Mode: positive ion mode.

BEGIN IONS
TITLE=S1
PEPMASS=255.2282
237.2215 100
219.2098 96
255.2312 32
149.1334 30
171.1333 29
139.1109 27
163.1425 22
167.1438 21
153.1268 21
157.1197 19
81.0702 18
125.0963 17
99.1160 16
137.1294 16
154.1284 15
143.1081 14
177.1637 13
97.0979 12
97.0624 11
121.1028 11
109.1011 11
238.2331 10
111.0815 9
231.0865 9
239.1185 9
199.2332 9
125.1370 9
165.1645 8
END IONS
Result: By mass alone: 99.1160 C7H15+. No formula scored well. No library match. Retention time: 430 s.

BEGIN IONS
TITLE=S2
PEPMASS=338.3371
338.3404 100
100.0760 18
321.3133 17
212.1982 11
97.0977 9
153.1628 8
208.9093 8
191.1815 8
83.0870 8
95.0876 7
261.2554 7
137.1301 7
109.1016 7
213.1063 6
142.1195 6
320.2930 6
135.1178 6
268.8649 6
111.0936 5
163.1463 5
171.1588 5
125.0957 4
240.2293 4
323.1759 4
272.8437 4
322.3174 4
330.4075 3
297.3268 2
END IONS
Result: Losses from the precursor: NH3 to 321.3133. By mass alone: 153.1628 C11H21+, 135.1178 C10H15+, 111.0936 C6H11N2+, 83.0870 C6H11+. No formula scored well. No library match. Retention time: 504 s.

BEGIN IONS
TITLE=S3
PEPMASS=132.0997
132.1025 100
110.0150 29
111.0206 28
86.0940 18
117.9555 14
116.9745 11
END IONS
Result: Tentative composition C6H14NO2+. Retention time: 511 s.

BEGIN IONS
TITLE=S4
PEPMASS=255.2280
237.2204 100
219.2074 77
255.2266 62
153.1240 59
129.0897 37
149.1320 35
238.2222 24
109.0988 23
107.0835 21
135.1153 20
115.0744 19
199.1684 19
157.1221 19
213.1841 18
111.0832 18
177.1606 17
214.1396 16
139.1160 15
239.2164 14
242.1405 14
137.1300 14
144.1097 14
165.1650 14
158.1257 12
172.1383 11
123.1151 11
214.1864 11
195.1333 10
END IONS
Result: Losses from the precursor: 2 H2O to 219.2074. No formula scored well. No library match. Retention time: 428 s.

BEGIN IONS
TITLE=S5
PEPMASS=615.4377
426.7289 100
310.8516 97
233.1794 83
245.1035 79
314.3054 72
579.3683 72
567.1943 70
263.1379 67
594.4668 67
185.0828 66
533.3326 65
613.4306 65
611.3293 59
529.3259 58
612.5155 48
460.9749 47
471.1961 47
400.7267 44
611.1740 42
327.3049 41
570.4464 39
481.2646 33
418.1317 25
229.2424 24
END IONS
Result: Tentative composition C32H64NaO9+. This ion alone may not settle the call. Retention time: 483 s.

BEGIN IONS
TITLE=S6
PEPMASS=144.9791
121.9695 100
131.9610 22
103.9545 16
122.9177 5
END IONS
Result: Likely inorganic or metal-containing ion. Retention time: 510 s.

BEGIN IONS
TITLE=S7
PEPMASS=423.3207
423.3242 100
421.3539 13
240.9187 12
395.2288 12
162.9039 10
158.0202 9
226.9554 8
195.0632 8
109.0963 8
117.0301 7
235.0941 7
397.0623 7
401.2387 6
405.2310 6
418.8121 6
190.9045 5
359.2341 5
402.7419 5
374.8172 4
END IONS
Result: Tentative composition C27H44NaO2+. This ion alone may not settle the call. Retention time: 488 s.

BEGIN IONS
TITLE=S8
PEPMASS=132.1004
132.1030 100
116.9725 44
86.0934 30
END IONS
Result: Composition C6H14NO2+; not identified further. A better scan would help confirm this. Retention time: 515 s.

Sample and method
Sample origin: Homo sapiens
MS platform: maXis
Study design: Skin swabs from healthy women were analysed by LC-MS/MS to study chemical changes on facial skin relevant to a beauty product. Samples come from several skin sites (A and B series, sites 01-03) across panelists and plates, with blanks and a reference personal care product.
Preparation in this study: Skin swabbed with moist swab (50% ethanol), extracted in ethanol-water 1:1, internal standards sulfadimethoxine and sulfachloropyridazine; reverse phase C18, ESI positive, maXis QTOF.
Method: C18 reverse phase, ESI positive, maXis
Material: facial skin swab
Clinical group: healthy
Extract: ethanol-water 1:1
Study: Shiseido skin samples
Tags: skin, beauty products
MassIVE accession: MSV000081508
